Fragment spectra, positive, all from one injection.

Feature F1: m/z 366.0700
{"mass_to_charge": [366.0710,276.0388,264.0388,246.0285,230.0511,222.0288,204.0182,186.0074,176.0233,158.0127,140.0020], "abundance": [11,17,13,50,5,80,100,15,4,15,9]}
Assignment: Likely metal adduct ion. Confidence 0.74. Retention 78 s.

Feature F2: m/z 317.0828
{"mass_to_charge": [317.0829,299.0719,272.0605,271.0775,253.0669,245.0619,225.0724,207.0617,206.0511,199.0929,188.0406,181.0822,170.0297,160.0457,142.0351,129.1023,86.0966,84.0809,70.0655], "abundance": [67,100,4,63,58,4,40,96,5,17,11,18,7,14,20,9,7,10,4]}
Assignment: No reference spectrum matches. Formula: undetermined. Losses from the precursor: H2O to 299.0719, CH2O2 to 271.0775, CH2O2 + H2O to 253.0669, C5H7NO3 to 188.0406. Fragments with one fitting formula: 86.0966 C5H12N+, 84.0809 C5H10N+. Retention 79 s.

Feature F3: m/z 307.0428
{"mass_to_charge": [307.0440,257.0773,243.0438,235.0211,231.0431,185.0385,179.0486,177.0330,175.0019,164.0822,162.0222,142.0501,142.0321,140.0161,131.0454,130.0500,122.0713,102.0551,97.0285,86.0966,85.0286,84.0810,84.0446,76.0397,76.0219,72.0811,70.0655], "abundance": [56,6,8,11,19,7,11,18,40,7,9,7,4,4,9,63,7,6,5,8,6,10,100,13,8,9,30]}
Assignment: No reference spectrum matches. Formula: undetermined. Fragments with one fitting formula: 142.0501 C6H8NO3+, 130.0500 C5H8NO3+, 122.0713 C6H8N3+, 102.0551 C4H8NO2+, 86.0966 C5H12N+, 85.0286 C4H5O2+, 84.0810 C5H10N+, 84.0446 C4H6NO+, 76.0397 C2H6NO2+, 72.0811 C4H10N+, 70.0655 C4H8N+. Often a marker: 84.0446 (glutamate or glutamine fragment), 70.0655 (proline immonium); isomers are possible. Retention 76 s.

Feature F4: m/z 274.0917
{"mass_to_charge": [274.0916,238.0712,226.0712,210.0757,208.0606,196.0601,192.0657,180.0654,175.1195,162.0551,161.1285,144.1019,143.0576,142.0499,134.0600,130.0499,129.1022,116.0706,114.0550,112.0393,97.0285,86.0965,85.0285,84.0809,84.0445,81.0336,72.0811,70.0654], "abundance": [19,8,42,6,23,6,7,13,6,15,80,100,8,8,23,17,44,15,8,14,75,68,7,90,20,8,13,18], "assignment": ["precursor","C11H12NO5+ loss of 2 H2O","C10H12NO5+ loss of CH4O2","C10H12NO4+ loss of CH2O2 + H2O","C10H10NO4+ loss of CH6O3","C9H10NO4+ loss of C2H6O3","C10H10NO3+ loss of CH6O4","C9H10NO3+ loss of C2H6O4","","C9H8NO2+","","C7H14NO2+","","C6H8NO3+","C8H8NO+","C5H8NO3+","","C5H10NO2+","C5H8NO2+","C5H6NO2+","C5H5O2+","C5H12N+","C4H5O2+","C5H10N+","C4H6NO+","C5H5O+","C4H10N+","C4H8N+"]}
Assignment: Tentative composition C11H16NO7+. A better scan would help confirm this. Confidence 0.89. Retention 72 s.
Ranked candidates: O=C(CN1C(=O)CCC1C(=O)O)C(O)C(O)C(O)CO as [M+H-H2O]+, p=7% | C#CC(O)C(NCC(=O)C(O)C(O)C(O)CO)C(=O)O as [M+H-H2O]+ (in silico), p=6% | O=C(O)C1CCC(=O)N1CC1(O)OCC(O)C(O)C1O as [M+H-H2O]+, p=4% | O=C(O)CCC(NCC(=O)C(O)C(O)C(O)CO)C(=O)O as [M+H-2H2O]+, p=3% | other, p=80%

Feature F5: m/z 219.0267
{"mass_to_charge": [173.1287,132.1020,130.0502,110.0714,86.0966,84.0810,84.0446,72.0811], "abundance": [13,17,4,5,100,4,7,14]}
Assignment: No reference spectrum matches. Formula: undetermined. Fragments with one fitting formula: 110.0714 C5H8N3+, 84.0446 C4H6NO+. Retention 83 s.

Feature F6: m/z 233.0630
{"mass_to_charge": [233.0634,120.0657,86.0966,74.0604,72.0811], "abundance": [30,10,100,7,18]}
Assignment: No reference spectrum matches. Formula: undetermined. Fragments with one fitting formula: 74.0604 C3H8NO+. Retention 79 s.

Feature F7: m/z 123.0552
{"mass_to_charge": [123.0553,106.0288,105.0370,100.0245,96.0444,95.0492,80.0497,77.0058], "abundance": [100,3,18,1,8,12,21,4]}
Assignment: [M+H]+ of C6H6N2O: Nicotinamide, NC(=O)c1cccnc1. Retention 81 s.

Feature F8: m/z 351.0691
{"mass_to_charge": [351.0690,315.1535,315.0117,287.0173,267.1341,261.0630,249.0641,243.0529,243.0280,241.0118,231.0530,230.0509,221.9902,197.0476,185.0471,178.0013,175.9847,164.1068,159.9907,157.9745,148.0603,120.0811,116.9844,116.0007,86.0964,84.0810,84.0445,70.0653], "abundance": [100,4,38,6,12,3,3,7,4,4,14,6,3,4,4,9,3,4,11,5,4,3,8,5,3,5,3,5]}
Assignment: Likely metal adduct ion. Confidence 0.51. Retention 80 s.

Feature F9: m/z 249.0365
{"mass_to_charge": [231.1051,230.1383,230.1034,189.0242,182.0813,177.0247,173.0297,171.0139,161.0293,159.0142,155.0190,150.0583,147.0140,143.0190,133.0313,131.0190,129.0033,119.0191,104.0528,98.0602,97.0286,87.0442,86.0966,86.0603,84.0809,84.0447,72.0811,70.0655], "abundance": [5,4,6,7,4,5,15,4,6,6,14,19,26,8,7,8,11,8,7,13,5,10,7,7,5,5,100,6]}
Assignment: Tentative composition C10H10NaO6+. This ion alone may not settle the call. Much of the strong signal is not assigned to this ion. Retention 77 s.

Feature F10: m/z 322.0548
{"mass_to_charge": [322.0551,305.1574,263.1390,234.1132,233.0588,193.0645,190.0975,190.0128,177.0550,176.0379,175.1193,160.0969,158.0926,145.0288,144.0114,130.0979,120.0809,116.0708,116.0165,115.0865,112.0871,90.0550,86.0966,84.0810,84.0446,76.0218,72.0812,70.0655], "abundance": [100,12,5,19,6,11,8,25,24,12,42,6,11,10,7,5,51,14,7,7,12,9,5,7,11,20,17,68], "assignment": ["precursor","","","","","","","C5H5KN5O+","","","","","C6H12N3O2+","","","","C8H10N+","C5H10NO2+","","C5H11N2O+","C5H10N3+","C3H8NO2+","","C5H10N+","C4H6NO+","","C4H10N+","C4H8N+"]}
Assignment: [M+K]+ of C10H13N5O5; a weak lead is Guanosine, Nc1nc2c(ncn2C2OC(CO)C(O)C2O)c(=O)[nH]1 or something close to it. This ion alone may not settle the call. Confidence 0.56. Retention 77 s.

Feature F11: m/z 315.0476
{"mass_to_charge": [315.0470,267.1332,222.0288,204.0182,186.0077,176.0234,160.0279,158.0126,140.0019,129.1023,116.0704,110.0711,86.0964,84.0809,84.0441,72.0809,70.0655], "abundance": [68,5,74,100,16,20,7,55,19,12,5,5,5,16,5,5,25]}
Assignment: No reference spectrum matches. Formula: undetermined. Fragments with one fitting formula: 129.1023 C6H13N2O+, 110.0711 C5H8N3+, 84.0809 C5H10N+, 70.0655 C4H8N+. Often a marker: 84.0809 (lysine or pipecolate immonium), 70.0655 (proline immonium); isomers are possible. Retention 81 s.

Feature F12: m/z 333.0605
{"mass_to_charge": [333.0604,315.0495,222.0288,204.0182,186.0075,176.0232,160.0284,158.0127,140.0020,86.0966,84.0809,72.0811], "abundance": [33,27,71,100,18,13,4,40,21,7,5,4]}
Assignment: Likely metal adduct ion. Confidence 0.72. Retention 78 s.

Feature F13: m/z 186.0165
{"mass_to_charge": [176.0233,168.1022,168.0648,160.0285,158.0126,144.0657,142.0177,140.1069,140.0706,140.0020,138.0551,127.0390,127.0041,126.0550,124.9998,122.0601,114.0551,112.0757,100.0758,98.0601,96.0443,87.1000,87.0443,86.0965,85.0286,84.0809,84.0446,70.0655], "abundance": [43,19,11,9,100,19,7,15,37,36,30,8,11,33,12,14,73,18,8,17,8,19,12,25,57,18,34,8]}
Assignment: Composition C5H9KNO4+; not identified further. This ion alone may not settle the call. Much of the strong signal is not assigned to this ion. Retention 84 s.

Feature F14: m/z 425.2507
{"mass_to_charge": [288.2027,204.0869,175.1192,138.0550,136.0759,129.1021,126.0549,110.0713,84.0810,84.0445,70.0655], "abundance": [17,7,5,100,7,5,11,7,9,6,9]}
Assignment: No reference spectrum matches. Formula: undetermined. Fragments with one fitting formula: 138.0550 C7H8NO2+, 136.0759 C8H10NO+, 129.1021 C6H13N2O+, 126.0549 C6H8NO2+, 110.0713 C5H8N3+, 84.0810 C5H10N+, 84.0445 C4H6NO+, 70.0655 C4H8N+. Retention 71 s.

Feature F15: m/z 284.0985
{"mass_to_charge": [266.1863,248.1759,153.0409,152.0569,142.0977,125.0711,124.0871,107.0605,95.0604,81.0449], "abundance": [51,9,4,100,17,24,22,17,8,26], "assignment": ["","","C5H5N4O2+","C5H6N5O+","C6H12N3O+","C6H9N2O+","C6H10N3+","C6H7N2+","C5H7N2+","C4H5N2+"]}
Assignment: [M+H]+ of C10H13N5O5; a weak lead is Guanosine, Nc1nc2c(ncn2C2OC(CO)C(O)C2O)c(=O)[nH]1 or something close to it. Confidence 0.62. Retention 76 s.
Ranked candidates for C10H13N5O5 [M+H]+: Guanosine, Nc1nc2c(ncn2C2OC(CO)C(O)C2O)c(=O)[nH]1, p=21% | Nc1nc2c(ncn2C2(O)COC(CO)C2O)c(=O)[nH]1, p=3% | other, p=76%

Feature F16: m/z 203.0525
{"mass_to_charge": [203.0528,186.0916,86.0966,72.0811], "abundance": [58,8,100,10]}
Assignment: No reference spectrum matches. Formula: undetermined. Retention 76 s.

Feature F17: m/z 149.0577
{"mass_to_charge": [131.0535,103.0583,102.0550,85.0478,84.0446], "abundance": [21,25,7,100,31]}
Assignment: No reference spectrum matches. Formula: undetermined. Fragments with one fitting formula: 102.0550 C4H8NO2+, 84.0446 C4H6NO+. Often a marker: 84.0446 (glutamate or glutamine fragment); isomers are possible. Retention 80 s.

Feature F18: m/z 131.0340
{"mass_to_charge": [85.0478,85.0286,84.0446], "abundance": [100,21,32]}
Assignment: C5H7O4+; most likely C5H6O4 as [M+H]+. No structure assigned. Much of the strong signal is not assigned to this ion. Retention 79 s.

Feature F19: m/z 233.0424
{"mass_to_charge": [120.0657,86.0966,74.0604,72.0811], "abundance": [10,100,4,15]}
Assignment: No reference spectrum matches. Formula: undetermined. Fragments with one fitting formula: 72.0811 C4H10N+. Retention 78 s.

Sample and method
Source: Solanum lycopersicum
Acquired on: Q Exactive
Study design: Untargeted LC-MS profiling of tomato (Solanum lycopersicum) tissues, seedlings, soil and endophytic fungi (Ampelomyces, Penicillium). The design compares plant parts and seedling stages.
Extract: methanol-water (1:1)
Material: Seed
Method: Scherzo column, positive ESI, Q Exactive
Project: Tomato Endophyte Positive Mode
